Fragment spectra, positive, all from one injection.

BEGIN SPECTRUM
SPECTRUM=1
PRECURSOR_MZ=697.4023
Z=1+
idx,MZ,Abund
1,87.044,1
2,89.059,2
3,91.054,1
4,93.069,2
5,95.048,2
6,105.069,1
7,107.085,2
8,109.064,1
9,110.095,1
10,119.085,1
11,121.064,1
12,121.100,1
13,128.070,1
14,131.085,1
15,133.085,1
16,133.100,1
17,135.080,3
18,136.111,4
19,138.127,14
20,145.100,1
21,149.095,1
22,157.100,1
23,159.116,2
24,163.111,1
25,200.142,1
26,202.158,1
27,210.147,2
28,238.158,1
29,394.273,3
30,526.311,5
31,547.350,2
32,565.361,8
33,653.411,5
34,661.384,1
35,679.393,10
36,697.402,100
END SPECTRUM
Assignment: Mass differences fit H2O to 679.393, C5H8O4 to 565.361. Low-mass fragments fit 163.111 C11H15O+, 159.116 C12H15+, 157.100 C12H13+, 149.095 C10H13O+, 145.100 C11H13+, 138.127 C9H16N+, 136.111 C9H14N+, 135.080 C9H11O+, 133.100 C10H13+, 133.085 C6H13O3+, 131.085 C10H11+, 128.070 C6H10NO2+, 121.100 C9H13+, 121.064 C8H9O+, 119.085 C9H11+, 110.095 C7H12N+, 109.064 C7H9O+, 107.085 C8H11+, 105.069 C8H9+, 95.048 C6H7O+, 93.069 C7H9+, 91.054 C7H7+, 89.059 C4H9O2+, 87.044 C4H7O2+. Candidate ion formulas, none certain: C39H57N2O9+ (score 0.19, explains 92%). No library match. RT = 5.9 min

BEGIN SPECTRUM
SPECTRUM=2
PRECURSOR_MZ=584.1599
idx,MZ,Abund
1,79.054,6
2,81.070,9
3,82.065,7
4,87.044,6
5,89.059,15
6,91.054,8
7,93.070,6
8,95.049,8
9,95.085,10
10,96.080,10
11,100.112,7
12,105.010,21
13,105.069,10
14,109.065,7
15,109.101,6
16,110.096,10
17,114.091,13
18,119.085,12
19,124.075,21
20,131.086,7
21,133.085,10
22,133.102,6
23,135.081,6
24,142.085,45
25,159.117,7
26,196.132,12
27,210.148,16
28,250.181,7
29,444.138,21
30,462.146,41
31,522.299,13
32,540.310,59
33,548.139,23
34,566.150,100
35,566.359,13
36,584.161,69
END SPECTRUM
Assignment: Mass differences fit H2O to 566.150, 2 H2O to 548.139. Low-mass fragments fit 142.085 C7H12NO2+, 133.085 C6H13O3+, 124.075 C7H10NO+, 119.085 C9H11+, 114.091 C6H12NO+, 110.096 C7H12N+, 105.069 C8H9+, 96.080 C6H10N+, 95.085 C7H11+, 89.059 C4H9O2+, 81.070 C6H9+. No formula scored well. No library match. RT = 6.1 min

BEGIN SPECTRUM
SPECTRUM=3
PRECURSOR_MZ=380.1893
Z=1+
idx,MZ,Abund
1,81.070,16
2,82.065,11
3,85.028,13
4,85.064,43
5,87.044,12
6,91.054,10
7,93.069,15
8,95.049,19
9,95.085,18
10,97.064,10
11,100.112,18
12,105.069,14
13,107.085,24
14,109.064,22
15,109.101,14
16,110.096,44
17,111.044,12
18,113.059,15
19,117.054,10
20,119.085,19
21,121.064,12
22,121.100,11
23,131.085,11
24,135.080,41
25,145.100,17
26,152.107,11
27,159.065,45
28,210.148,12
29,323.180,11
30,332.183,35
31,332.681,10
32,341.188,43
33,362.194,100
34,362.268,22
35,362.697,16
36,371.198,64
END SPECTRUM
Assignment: Low-mass fragments fit 145.100 C11H13+, 135.080 C9H11O+, 131.085 C10H11+, 121.100 C9H13+, 121.064 C8H9O+, 119.085 C9H11+, 117.054 C5H9O3+, 113.059 C6H9O2+, 111.044 C6H7O2+, 110.096 C7H12N+, 109.101 C8H13+, 109.064 C7H9O+, 107.085 C8H11+, 105.069 C8H9+, 100.112 C6H14N+, 97.064 C6H9O+, 95.085 C7H11+, 95.049 C6H7O+, 93.069 C7H9+, 91.054 C7H7+, 87.044 C4H7O2+, 85.064 C5H9O+, 85.028 C4H5O2+, 82.065 C5H8N+, 81.070 C6H9+. No formula scored well. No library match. RT = 6.1 min

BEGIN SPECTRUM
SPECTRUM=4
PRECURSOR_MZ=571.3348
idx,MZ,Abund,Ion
1,79.054,4,C6H7+
2,93.069,6,C7H9+
3,94.065,6,C6H8N+
4,95.049,5,C6H7O+
5,95.085,11,C7H11+
6,96.080,6,C6H10N+
7,98.096,4,C6H12N+
8,102.055,5,C4H8NO2+
9,105.069,6,C8H9+
10,107.085,6,C8H11+
11,112.075,8,C6H10NO+
12,119.085,5,C9H11+
13,121.100,4,
14,133.064,5,C9H9O+
15,133.100,6,C10H13+
16,150.090,9,C9H12NO+
17,150.126,4,C10H16N+
18,156.101,7,C8H14NO2+
19,168.101,4,C9H14NO2+
20,173.131,4,C13H17+
21,178.121,10,C11H16NO+
22,186.111,8,C9H16NO3+
23,196.132,6,C11H18NO2+
24,264.195,4,C16H26NO2+
25,265.197,4,
26,282.202,4,
27,283.208,5,
28,318.240,7,C20H32NO2+
29,450.298,5,C29H40NO3+
30,485.336,5,
31,509.333,11,C31H45N2O4+ loss of CH2O3
32,517.369,12,
33,527.344,100,C31H47N2O5+ loss of CO2
34,535.379,36,
35,553.390,68,
36,571.328,30,C32H47N2O7+ precursor
END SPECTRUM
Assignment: Likely formula C32H46N2O7 ([M+H]+, ion C32H47N2O7+). RT = 6.2 min

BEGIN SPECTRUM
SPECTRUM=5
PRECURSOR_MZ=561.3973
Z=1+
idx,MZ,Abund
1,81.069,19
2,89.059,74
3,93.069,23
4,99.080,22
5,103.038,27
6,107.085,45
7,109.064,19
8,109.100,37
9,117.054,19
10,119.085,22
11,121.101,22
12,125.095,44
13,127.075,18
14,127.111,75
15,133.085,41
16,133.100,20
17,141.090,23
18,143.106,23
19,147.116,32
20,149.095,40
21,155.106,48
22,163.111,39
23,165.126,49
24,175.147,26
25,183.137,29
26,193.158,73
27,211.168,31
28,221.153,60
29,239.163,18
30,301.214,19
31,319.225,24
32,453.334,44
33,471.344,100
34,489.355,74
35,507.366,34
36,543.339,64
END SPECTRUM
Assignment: Mass differences fit 3 H2O to 507.366. Low-mass fragments fit 165.126 C11H17O+, 163.111 C11H15O+, 155.106 C9H15O2+, 149.095 C10H13O+, 147.116 C11H15+, 143.106 C8H15O2+, 141.090 C8H13O2+, 133.100 C10H13+, 133.085 C6H13O3+, 127.111 C8H15O+, 127.075 C7H11O2+, 125.095 C8H13O+, 121.101 C9H13+, 119.085 C9H11+, 117.054 C5H9O3+, 109.100 C8H13+, 109.064 C7H9O+, 107.085 C8H11+, 103.038 C4H7O3+, 99.080 C6H11O+, 93.069 C7H9+, 89.059 C4H9O2+, 81.069 C6H9+. Candidate ion formulas, none certain: C30H57O9+ (score 0.11, explains 82%). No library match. RT = 6.2 min

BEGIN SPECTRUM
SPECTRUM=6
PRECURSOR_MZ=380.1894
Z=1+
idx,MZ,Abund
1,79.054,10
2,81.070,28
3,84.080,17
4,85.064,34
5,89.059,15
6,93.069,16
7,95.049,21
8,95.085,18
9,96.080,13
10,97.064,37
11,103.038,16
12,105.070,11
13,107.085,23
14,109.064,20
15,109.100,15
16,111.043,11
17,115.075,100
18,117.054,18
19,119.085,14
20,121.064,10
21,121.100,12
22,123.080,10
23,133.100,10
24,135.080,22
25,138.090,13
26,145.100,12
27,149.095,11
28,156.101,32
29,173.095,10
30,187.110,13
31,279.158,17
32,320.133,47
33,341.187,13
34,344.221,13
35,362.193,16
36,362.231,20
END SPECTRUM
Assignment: Low-mass fragments fit 156.101 C8H14NO2+, 149.095 C10H13O+, 145.100 C11H13+, 138.090 C8H12NO+, 135.080 C9H11O+, 133.100 C10H13+, 123.080 C8H11O+, 121.100 C9H13+, 121.064 C8H9O+, 119.085 C9H11+, 117.054 C5H9O3+, 115.075 C6H11O2+, 111.043 C6H7O2+, 109.100 C8H13+, 109.064 C7H9O+, 107.085 C8H11+, 105.070 C8H9+, 103.038 C4H7O3+, 97.064 C6H9O+, 96.080 C6H10N+, 95.085 C7H11+, 95.049 C6H7O+, 93.069 C7H9+, 89.059 C4H9O2+, 85.064 C5H9O+, 84.080 C5H10N+, 81.070 C6H9+, 79.054 C6H7+. No formula scored well. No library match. RT = 6.4 min

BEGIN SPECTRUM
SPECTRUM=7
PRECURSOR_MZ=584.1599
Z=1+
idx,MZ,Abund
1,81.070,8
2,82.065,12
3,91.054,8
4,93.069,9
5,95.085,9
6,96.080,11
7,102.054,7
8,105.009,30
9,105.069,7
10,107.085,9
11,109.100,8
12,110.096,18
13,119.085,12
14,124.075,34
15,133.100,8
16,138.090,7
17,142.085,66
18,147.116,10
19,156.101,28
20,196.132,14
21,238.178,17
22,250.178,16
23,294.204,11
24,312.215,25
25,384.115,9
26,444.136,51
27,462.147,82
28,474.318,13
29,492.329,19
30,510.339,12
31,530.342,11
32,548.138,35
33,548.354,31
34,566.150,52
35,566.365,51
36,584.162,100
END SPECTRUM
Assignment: Mass differences fit H2O to 566.150, 2 H2O to 548.138. Low-mass fragments fit 156.101 C8H14NO2+, 147.116 C11H15+, 142.085 C7H12NO2+, 138.090 C8H12NO+, 133.100 C10H13+, 124.075 C7H10NO+, 119.085 C9H11+, 110.096 C7H12N+, 109.100 C8H13+, 107.085 C8H11+, 105.069 C8H9+, 102.054 C4H8NO2+, 96.080 C6H10N+, 95.085 C7H11+, 93.069 C7H9+, 91.054 C7H7+, 82.065 C5H8N+, 81.070 C6H9+. No formula scored well. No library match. RT = 6.5 min

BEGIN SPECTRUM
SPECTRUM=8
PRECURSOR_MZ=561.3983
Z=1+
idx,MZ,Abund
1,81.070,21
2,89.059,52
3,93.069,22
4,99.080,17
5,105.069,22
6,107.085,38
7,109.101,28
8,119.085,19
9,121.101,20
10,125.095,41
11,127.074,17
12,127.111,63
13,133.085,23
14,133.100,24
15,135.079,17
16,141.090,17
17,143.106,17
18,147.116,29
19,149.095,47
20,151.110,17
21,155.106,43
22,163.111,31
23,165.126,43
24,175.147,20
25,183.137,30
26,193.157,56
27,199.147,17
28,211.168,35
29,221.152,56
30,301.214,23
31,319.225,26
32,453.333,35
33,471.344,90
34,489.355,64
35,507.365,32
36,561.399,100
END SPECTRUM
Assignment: Low-mass fragments fit 165.126 C11H17O+, 163.111 C11H15O+, 155.106 C9H15O2+, 151.110 C10H15O+, 149.095 C10H13O+, 147.116 C11H15+, 143.106 C8H15O2+, 141.090 C8H13O2+, 135.079 C9H11O+, 133.100 C10H13+, 133.085 C6H13O3+, 127.111 C8H15O+, 127.074 C7H11O2+, 125.095 C8H13O+, 121.101 C9H13+, 119.085 C9H11+, 109.101 C8H13+, 107.085 C8H11+, 105.069 C8H9+, 99.080 C6H11O+, 93.069 C7H9+, 89.059 C4H9O2+, 81.070 C6H9+. No formula scored well. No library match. RT = 6.5 min

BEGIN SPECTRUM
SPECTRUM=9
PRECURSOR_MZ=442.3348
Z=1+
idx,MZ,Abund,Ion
1,97.064,2,
2,99.080,6,C6H11O+
3,101.095,6,C6H13O+
4,115.075,14,C6H11O2+
5,117.054,3,
6,117.090,100,C6H13O2+
7,175.132,43,C9H19O3+
8,233.173,14,C12H25O4+
9,251.184,5,C12H27O5+
10,291.214,3,
11,367.267,4,
12,425.308,13,C21H45O8+ loss of NH3
END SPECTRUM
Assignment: Likely PPG (7), CC(O)COC(C)COC(C)COC(C)COC(C)COC(C)COC(C)CO (C21H44O8, [M+NH4]+). Class: Organooxygen compounds. RT = 6.6 min.
Ranked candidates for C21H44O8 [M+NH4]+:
PPG (7), CC(O)COC(C)COC(C)COC(C)COC(C)COC(C)COC(C)CO, p=0.76
CC(O)COCC(C)OCC(C)OCC(C)OCC(C)OCC(C)OCC(C)O, p=0.04
other, p=0.20

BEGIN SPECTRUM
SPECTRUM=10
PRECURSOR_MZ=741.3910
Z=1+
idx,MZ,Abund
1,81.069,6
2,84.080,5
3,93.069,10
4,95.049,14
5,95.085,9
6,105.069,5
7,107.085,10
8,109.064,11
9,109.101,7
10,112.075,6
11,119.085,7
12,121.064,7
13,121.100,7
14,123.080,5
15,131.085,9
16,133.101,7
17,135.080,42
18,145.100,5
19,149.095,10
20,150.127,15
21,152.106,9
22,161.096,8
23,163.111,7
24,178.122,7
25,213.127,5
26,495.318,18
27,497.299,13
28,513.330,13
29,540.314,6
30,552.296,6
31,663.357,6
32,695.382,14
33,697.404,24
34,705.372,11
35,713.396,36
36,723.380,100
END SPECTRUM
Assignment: Mass differences fit H2O to 723.380, CO to 713.396. Candidate ion formulas, none certain: C40H57N2O11+ (score 0.77, explains 86%). Top candidate: [M+H]+ of C40H56N2O11. If C40H57N2O11+: main product ions: 723.380 C40H55N2O10+, 713.396 C39H57N2O10+, 705.372 C40H53N2O9+, 540.314 C28H46NO9+, 513.330 C30H45N2O5+, 497.299 C29H41N2O5+, 495.318 C30H43N2O4+, 213.127 C15H17O+, 178.122 C11H16NO+, 163.111 C11H15O+, 161.096 C11H13O+, 152.106 C9H14NO+, 150.127 C10H16N+, 149.095 C10H13O+, 145.100 C11H13+, 135.080 C9H11O+, 133.101 C10H13+, 131.085 C10H11+, 123.080 C8H11O+, 121.100 C9H13+, 121.064 C8H9O+, 119.085 C9H11+, 112.075 C6H10NO+, 109.101 C8H13+, 109.064 C7H9O+, 107.085 C8H11+, 105.069 C8H9+, 95.085 C7H11+, 95.049 C6H7O+, 93.069 C7H9+, 84.080 C5H10N+, 81.069 C6H9+. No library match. RT = 6.6 min

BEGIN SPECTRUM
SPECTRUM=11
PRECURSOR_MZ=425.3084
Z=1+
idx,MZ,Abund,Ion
1,81.070,3,
2,85.064,3,
3,95.048,2,
4,95.085,2,
5,97.064,3,
6,99.080,5,C6H11O+
7,101.095,4,
8,105.069,2,
9,107.085,3,
10,109.100,3,
11,115.075,10,C6H11O2+
12,117.054,4,
13,117.090,100,C6H13O2+
14,119.085,2,
15,145.100,2,
16,147.116,3,
17,171.116,2,
18,175.132,28,C9H19O3+
19,189.126,2,
20,233.173,5,C12H25O4+
21,251.184,2,
END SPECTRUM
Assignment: Tentatively PPG (7), CC(O)COC(C)COC(C)COC(C)COC(C)COC(C)COC(C)CO (C21H44O8, [M+H]+). Class: Organooxygen compounds. RT = 6.6 min.
Ranked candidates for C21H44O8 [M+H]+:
PPG (7), CC(O)COC(C)COC(C)COC(C)COC(C)COC(C)COC(C)CO, p=0.66
CC(O)COCC(C)OCC(C)OCC(C)OCC(C)OCC(C)OCC(C)O, p=0.07
OCCCOCCCOCCCOCCCOCCCOCCCOCCCO, p=0.06
other, p=0.21

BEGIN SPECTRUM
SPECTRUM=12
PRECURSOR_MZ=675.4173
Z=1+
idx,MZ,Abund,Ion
1,93.069,3,
2,110.096,2,
3,112.111,5,C7H14N+
4,121.064,4,C8H9O+
5,156.101,100,C8H14NO2+
6,466.292,3,
7,484.302,6,C29H42NO5+
8,502.313,2,
9,595.407,4,C36H55N2O5+ loss of CH4O4
10,639.397,6,C37H55N2O7+ loss of 2 H2O
11,657.407,11,C37H57N2O8+ loss of H2O
12,675.418,20,C37H59N2O9+ precursor
END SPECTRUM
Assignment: Likely formula C37H58N2O9 ([M+H]+, ion C37H59N2O9+). Another ion of the same compound would help confirm this. RT = 6.7 min

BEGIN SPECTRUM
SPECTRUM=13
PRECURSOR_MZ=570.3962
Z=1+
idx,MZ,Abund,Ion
1,81.069,6,C6H9+
2,85.064,5,C5H9O+
3,89.059,6,
4,93.069,6,C7H9+
5,95.049,11,C6H7O+
6,95.085,11,C7H11+
7,99.043,4,C5H7O2+
8,105.069,4,C8H9+
9,107.085,8,C8H11+
10,109.064,7,C7H9O+
11,109.101,4,C8H13+
12,110.096,5,C7H12N+
13,112.075,5,C6H10NO+
14,119.085,5,C9H11+
15,122.095,4,C8H12N+
16,123.080,5,C8H11O+
17,127.075,4,C7H11O2+
18,145.100,4,C11H13+
19,148.111,4,C10H14N+
20,156.101,16,C8H14NO2+
21,196.132,4,C11H18NO2+
22,210.147,9,C12H20NO2+
23,236.163,5,C14H22NO2+
24,284.184,4,C15H26NO4+
25,292.189,5,C17H26NO3+
26,310.199,7,C17H28NO4+
27,328.209,5,C17H30NO5+
28,460.339,6,C28H46NO4+
29,478.349,10,C28H48NO5+ loss of C3H8O3
30,496.360,9,C28H50NO6+ loss of C3H6O2
31,508.320,9,
32,516.367,10,
33,526.332,7,C28H48NO8+ loss of C3H8
34,534.377,22,C31H52NO6+ loss of 2 H2O
35,552.390,37,
36,570.395,100,C31H56NO8+ precursor
END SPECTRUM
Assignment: Likely formula C31H55NO8 ([M+H]+, ion C31H56NO8+). RT = 6.7 min

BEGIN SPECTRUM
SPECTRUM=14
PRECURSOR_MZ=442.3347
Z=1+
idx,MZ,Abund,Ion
1,97.064,3,
2,99.080,7,C6H11O+
3,101.095,7,C6H13O+
4,115.075,17,C6H11O2+
5,117.090,100,C6H13O2+
6,175.132,40,C9H19O3+
7,233.173,17,C12H25O4+
8,251.184,5,C12H27O5+
9,291.215,3,
10,367.267,3,
11,425.308,17,C21H45O8+ loss of NH3
12,442.339,3,C21H48NO8+ precursor
END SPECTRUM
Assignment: Likely PPG (7), CC(O)COC(C)COC(C)COC(C)COC(C)COC(C)COC(C)CO (C21H44O8, [M+NH4]+). Class: Organooxygen compounds. RT = 6.9 min.
Ranked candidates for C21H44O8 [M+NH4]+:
PPG (7), CC(O)COC(C)COC(C)COC(C)COC(C)COC(C)COC(C)CO, p=0.76
CC(O)COCC(C)OCC(C)OCC(C)OCC(C)OCC(C)OCC(C)O, p=0.04
other, p=0.20

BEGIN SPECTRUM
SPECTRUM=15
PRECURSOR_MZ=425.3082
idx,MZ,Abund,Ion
1,81.070,13,C6H9+
2,83.085,7,C6H11+
3,85.064,16,C5H9O+
4,93.069,8,C7H9+
5,95.049,7,C6H7O+
6,95.085,9,C7H11+
7,97.064,10,C6H9O+
8,99.080,35,C6H11O+
9,101.095,6,C6H13O+
10,105.069,5,C8H9+
11,107.085,9,C8H11+
12,109.064,4,C7H9O+
13,109.101,8,C8H13+
14,111.080,7,C7H11O+
15,115.075,21,C6H11O2+
16,117.090,100,C6H13O2+
17,119.085,5,C9H11+
18,121.100,8,C9H13+
19,123.116,5,C9H15+
20,131.085,4,C10H11+
21,133.100,5,C10H13+
22,143.106,6,C8H15O2+
23,145.101,5,C11H13+
24,147.116,4,C11H15+
25,149.095,5,C10H13O+
26,155.105,5,C9H15O2+
27,157.101,5,C12H13+
28,157.121,10,C9H17O2+
29,159.064,8,C7H11O4+
30,159.116,5,C12H15+
31,160.067,6,
32,173.131,4,C13H17+
33,175.132,25,C9H19O3+
34,233.173,11,C12H25O4+
35,407.216,7,
36,425.303,5,C21H45O8+ precursor
END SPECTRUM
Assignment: [M+H]+ of C21H44O8; probably PPG (7), CC(O)COC(C)COC(C)COC(C)COC(C)COC(C)COC(C)CO or a near isomer. Class: Organooxygen compounds. RT = 7.0 min.
Ranked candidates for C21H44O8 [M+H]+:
PPG (7), CC(O)COC(C)COC(C)COC(C)COC(C)COC(C)COC(C)CO, p=0.30
CC(O)COCC(C)OCC(C)OCC(C)OCC(C)OCC(C)OCC(C)O, p=0.05
OCCCOCCCOCCCOCCCOCCCOCCCOCCCO, p=0.04
other, p=0.61

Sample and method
Source given for the study: environmental samples
Mass spectrometer: Q Exactive
This injection: setting: BEAST 2018 mesocosm experiment; material: sea spray aerosol; bloom: 2; time: time point B
Dataset: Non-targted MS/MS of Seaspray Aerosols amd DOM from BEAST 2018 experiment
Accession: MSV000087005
